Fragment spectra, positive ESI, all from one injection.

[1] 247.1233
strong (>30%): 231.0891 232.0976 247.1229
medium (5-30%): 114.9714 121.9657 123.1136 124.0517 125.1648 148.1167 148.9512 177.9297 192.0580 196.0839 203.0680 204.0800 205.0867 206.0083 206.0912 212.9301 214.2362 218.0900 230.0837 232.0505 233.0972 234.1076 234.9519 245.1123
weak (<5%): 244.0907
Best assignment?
C17H15N2+; most likely C17H14N2 as [M+H]+. No structure assigned. tR 3.1 min.

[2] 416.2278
strong (>30%): 100.0517 108.0906 123.1134 145.0493 [C6H9O4+] 145.0829 159.0659 [C7H11O4+] 202.1074 [C9H16NO4+] 216.1222 [C10H18NO4+] 310.9235
medium (5-30%): 86.0889 99.0072 [C4H3O3+] 99.0470 101.0216 [C4H5O3+] 102.0906 [C5H12NO+] 141.1307 171.1228 185.9538 189.7729 191.9038 203.1164 217.1228 242.1393 [C12H20NO4+] 256.8917 278.8657 299.1883 313.2265 322.8774 339.1861
Annotation?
C20H34NO8+; most likely C20H33NO8 as [M+H]+. No structure assigned. A better scan would help confirm this. tR 3.2 min.
Structure candidates for C20H33NO8 [M+H]+, most likely first: COC(=O)CCC(=O)OCCN1C(C)(C)CC(OC(=O)CCC(=O)O)CC1(C)C (in silico), p=0.14 | none of these, p=0.86

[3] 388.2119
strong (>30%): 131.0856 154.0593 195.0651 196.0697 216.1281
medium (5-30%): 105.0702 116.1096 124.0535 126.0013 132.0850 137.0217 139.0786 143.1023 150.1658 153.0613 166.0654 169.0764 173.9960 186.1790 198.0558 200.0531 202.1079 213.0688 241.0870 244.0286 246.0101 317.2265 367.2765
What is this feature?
[M+H]+ of C22H29NO5; best candidate, uncertain: Trimebutine, CCC(COC(=O)c1cc(OC)c(OC)c(OC)c1)(c1ccccc1)N(C)C. tR 3.3 min.

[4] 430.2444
strong (>30%): 216.1240 [C10H18NO4+]
medium (5-30%): 99.0425 [C5H7O2+] 100.8815 101.9961 102.0927 [C5H12NO+] 103.0965 114.0471 115.0378 [C5H7O3+ (piece *C(=O)CCC(=O)OC)] 116.0416 119.0903 123.1167 [C9H15+] 124.1227 141.8337 146.0891 150.0439 159.0640 [C7H11O4+ (piece *CCOC(=O)CCC(=O)OC)] 160.0675 176.0921 [C7H14NO4+] 194.8013 202.1049 [C9H16NO4+] 203.9767 217.1201 [C14H17O2+] 236.1097 [C9H18NO6+] 243.0689 255.1369 267.0710 283.2600 [C18H35O2+] 361.2784
Best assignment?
Likely COC(=O)CCC(=O)OCCN1C(C)(C)CC(OC(=O)CCC(=O)OC)CC1(C)C (C21H35NO8, [M+H]+). A better scan would help confirm this. tR 3.4 min.
Structure candidates for C21H35NO8 [M+H]+, most likely first: COC(=O)CCC(=O)OCCN1C(C)(C)CC(OC(=O)CCC(=O)OC)CC1(C)C, p=0.73 | none of these, p=0.27

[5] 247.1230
strong (>30%): 231.0886 [C16H11N2+ (CH4 lost)] 232.0990 247.1225 [C17H15N2+ precursor]
medium (5-30%): 89.9879 104.9581 105.0417 139.8826 143.8390 163.0985 176.0578 191.0748 194.8208 204.0804 [C15H10N+ (C2H5N lost)] 205.0840 213.9976 218.0843 230.9938 233.1028 239.8279 245.1137
weak (<5%): 84.0713 121.8559 145.0518 179.1319 217.0949 219.1084 234.1018 236.8781
Identity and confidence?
Composition C17H15N2+; not identified further. A better scan would help confirm this. tR 3.2 min.
Structure candidates for C17H14N2 [M+H]+, most likely first: Olivacine, Cc1nccc2c(C)c3[nH]c4ccccc4c3cc12, p=0.08 | Ellipticine, Cc1c2ccncc2c(C)c2c1[nH]c1ccccc12, p=0.06 | none of these, p=0.86

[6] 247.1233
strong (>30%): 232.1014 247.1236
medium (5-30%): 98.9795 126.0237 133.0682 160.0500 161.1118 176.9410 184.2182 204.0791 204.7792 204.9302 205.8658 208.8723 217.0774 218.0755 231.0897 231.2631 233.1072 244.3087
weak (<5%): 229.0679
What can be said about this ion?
C17H15N2+; most likely C17H14N2 as [M+H]+. No structure assigned. tR 3.0 min.

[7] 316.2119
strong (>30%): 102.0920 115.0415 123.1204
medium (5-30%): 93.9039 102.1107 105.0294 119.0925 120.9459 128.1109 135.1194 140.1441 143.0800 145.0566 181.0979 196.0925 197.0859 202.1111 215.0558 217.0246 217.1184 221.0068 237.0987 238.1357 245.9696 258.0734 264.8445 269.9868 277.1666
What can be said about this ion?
Ion formula probably C16H30NO5+. A better scan would help confirm this. Much of the strong signal is not assigned to this ion. tR 3.0 min.

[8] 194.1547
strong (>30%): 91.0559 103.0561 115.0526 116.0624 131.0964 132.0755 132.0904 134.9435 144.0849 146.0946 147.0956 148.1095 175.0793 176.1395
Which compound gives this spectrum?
C12H20NO+; most likely C12H19NO as [M+H]+. No structure assigned. Much of the strong signal is not assigned to this ion. tR 2.9 min.

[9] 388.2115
strong (>30%): 195.0661 [C10H11O4+]
medium (5-30%): 95.0821 98.0963 [C6H12N+] 98.9201 106.0435 116.0624 124.0518 125.0602 [C7H9O2+] 126.1353 131.0876 132.0941 139.0720 140.0403 149.0183 154.0622 155.0784 157.0501 [C7H9O4+] 167.0689 [C9H11O3+] 169.0847 [C9H13O3+] 187.9757 196.0694 200.0643 202.1077 [C9H16NO4+] 206.9809 213.0795 258.0427 291.0439 302.0627
What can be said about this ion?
[M+H]+ of C22H29NO5; best candidate, uncertain: Trimebutine, CCC(COC(=O)c1cc(OC)c(OC)c(OC)c1)(c1ccccc1)N(C)C. Class: Benzene and substituted derivatives. tR 3.3 min.
Structure candidates for C22H29NO5 [M+H]+, most likely first: Trimebutine, CCC(COC(=O)c1cc(OC)c(OC)c(OC)c1)(c1ccccc1)N(C)C, p=0.58 | N-(4-hexoxyphenyl)-3,4,5-trimethoxybenzamide, CCCCCCOc1ccc(NC(=O)c2cc(OC)c(OC)c(OC)c2)cc1, p=0.10 | none of these, p=0.32

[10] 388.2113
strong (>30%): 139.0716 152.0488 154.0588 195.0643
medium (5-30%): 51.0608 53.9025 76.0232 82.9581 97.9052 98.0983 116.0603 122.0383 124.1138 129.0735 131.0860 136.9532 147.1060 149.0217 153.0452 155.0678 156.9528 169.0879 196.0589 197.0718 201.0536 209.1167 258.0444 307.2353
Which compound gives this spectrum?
[M+H]+ of C22H29NO5; best candidate, uncertain: Trimebutine, CCC(COC(=O)c1cc(OC)c(OC)c(OC)c1)(c1ccccc1)N(C)C. Much of the strong signal is not assigned to this ion. tR 3.3 min.

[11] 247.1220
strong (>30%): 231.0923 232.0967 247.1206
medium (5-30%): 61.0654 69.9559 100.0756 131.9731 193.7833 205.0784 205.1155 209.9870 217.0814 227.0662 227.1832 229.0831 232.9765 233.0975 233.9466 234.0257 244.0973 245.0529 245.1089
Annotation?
Composition C17H15N2+; not identified further. tR 2.9 min.

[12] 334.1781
strong (>30%): 120.0576 146.0749
medium (5-30%): 59.9538 66.0499 75.0338 77.9266 95.0860 [C7H11+] 108.9240 109.0778 115.0428 121.0533 121.1166 122.0563 [C5H9NNaO+] 124.1205 132.0622 143.1023 145.0661 [C10H9O+] 180.0895 189.1072 191.0444 [C12H8NaO+] 215.1783 277.1101
weak (<5%): 122.1527 148.0684
What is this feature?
[M+Na]+ of C20H25NO2; best candidate, uncertain: Adiphenine, CCN(CC)CCOC(=O)C(c1ccccc1)c1ccccc1. This ion alone may not settle the call. tR 3.2 min.

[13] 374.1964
strong (>30%): 139.0739 [C8H11O2+] 152.0471 154.0654 [C11H8N+] 172.9212 195.0660 [C10H11O4+] 244.0181
medium (5-30%): 101.9457 110.0694 116.0624 125.0223 [C6H5O3+] 137.0274 152.9442 155.0684 [C8H11O3+] 167.0722 168.0719 189.0003 198.0536 [C12H8NO2+] 200.0332 [C11H6NO3+] 206.1112 238.0709 [C11H12NO5+] 247.0349 258.0445 258.1498 [C16H20NO2+] 260.0560 [C13H10NO5+] 324.9008 326.7330 331.2093 356.1301
What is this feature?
Ion formula probably C21H28NO5+. A better scan would help confirm this. tR 3.8 min.
Structure candidates for C21H27NO5 [M+H]+, most likely first: CCC(COC(=O)c1cc(OC)c(OC)c(OC)c1)(NC)c1ccccc1, p=0.27 | COc1cc(C(=O)NC2CCCCC2Cc2ccco2)cc(OC)c1OC, p=0.03 | none of these, p=0.70

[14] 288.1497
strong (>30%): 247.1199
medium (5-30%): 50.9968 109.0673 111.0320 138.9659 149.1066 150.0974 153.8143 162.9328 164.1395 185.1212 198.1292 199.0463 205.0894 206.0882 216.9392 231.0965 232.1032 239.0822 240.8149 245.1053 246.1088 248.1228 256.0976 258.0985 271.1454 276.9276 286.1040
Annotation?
Ion formula probably C19H18N3+. A better scan would help confirm this. Much of the strong signal is not assigned to this ion. tR 3.8 min.

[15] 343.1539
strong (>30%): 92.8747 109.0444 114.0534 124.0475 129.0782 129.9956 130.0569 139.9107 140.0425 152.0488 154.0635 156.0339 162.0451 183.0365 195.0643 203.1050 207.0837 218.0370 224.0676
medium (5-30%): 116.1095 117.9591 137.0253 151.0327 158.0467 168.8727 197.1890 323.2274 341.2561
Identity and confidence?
Ion formula probably C20H23O5+. A better scan would help confirm this. Much of the strong signal is not assigned to this ion. tR 3.8 min.

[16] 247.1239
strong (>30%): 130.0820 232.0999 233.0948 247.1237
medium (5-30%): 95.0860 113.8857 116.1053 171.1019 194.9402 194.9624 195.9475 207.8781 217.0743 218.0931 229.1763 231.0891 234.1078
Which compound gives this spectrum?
Composition C17H15N2+; not identified further. A better scan would help confirm this. Much of the strong signal is not assigned to this ion. tR 2.9 min.

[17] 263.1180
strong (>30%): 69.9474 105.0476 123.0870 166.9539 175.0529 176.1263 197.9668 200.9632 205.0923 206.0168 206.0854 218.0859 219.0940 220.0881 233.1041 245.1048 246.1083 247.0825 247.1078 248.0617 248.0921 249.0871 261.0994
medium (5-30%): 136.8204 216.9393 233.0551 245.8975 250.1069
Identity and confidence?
Ion formula probably C17H15N2O+. Much of the strong signal is not assigned to this ion. tR 3.6 min.

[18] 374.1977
strong (>30%): 113.0058 116.0645 124.0538 131.0862 [C10H11+]
medium (5-30%): 109.0673 111.0089 [C5H3O3+] 111.0823 139.0762 [C8H11O2+] 149.0191 151.0401 [C8H7O3+] 152.0480 [C11H6N+] 154.0637 [C11H8N+] 163.1135 175.1160 195.0637 [C10H11O4+] 198.7712 198.9312 215.0496 245.1178 [C15H17O3+] 324.2194
Identity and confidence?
C21H28NO5+; most likely C21H27NO5 as [M+H]+. No structure assigned. tR 3.8 min.
Structure candidates for C21H27NO5 [M+H]+, most likely first: CCC(COC(=O)c1cc(OC)c(OC)c(OC)c1)(NC)c1ccccc1, p=0.44 | COc1cc(C(=O)NC2CCCCC2Cc2ccco2)cc(OC)c1OC, p=0.05 | none of these, p=0.51

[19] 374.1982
strong (>30%): 174.9133 195.0681
medium (5-30%): 64.9609 92.9688 109.1006 [C8H13+] 122.0338 122.0580 [C7H8NO+] 125.0356 129.0692 [C10H9+] 131.0872 138.0664 139.0739 [C8H11O2+] 141.0194 [C6H5O4+] 152.0152 152.0471 152.0692 [C8H10NO2+] 162.1262 [C11H16N+] 167.0696 [C9H11O3+] 198.0497 203.1785 [C15H23+] 212.0655 230.9239 232.1201 346.1378
weak (<5%): 292.9278
Annotation?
C21H28NO5+; most likely C21H27NO5 as [M+H]+. No structure assigned. Class: Benzene and substituted derivatives. A better scan would help confirm this. tR 3.8 min.
Structure candidates for C21H27NO5 [M+H]+, most likely first: CCC(COC(=O)c1cc(OC)c(OC)c(OC)c1)(NC)c1ccccc1, p=0.26 | COc1cc(C(=O)NCC(C)(O)CCc2ccccc2)cc(OC)c1OC, p=0.15 | 3,4,5-trimethoxy-N-(2-methoxy-2-phenylbutyl)benzamide, CCC(CNC(=O)c1cc(OC)c(OC)c(OC)c1)(OC)c1ccccc1, p=0.03 | none of these, p=0.56

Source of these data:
MS platform: maXis
Preparation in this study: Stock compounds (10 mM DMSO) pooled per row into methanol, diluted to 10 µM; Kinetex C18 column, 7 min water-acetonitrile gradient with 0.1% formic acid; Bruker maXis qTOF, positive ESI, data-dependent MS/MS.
Run details: dose: 10 µM; extract: methanol; run type: standard
Data set: NIH Pharmacologically Active Library
Accession: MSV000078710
